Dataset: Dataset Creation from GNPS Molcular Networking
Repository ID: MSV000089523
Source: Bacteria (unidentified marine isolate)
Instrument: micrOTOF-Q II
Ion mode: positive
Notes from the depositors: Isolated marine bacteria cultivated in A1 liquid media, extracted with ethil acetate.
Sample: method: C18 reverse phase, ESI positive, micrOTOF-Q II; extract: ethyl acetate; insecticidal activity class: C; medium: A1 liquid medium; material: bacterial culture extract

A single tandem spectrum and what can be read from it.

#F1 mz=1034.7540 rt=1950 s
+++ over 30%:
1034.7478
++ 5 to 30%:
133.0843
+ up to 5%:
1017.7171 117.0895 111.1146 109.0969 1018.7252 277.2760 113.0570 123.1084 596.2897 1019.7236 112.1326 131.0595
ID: Precursor loses NH3 to 1017.7171. Fragments with one fitting formula: 111.1146 C8H15+. Formula: undetermined. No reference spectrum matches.
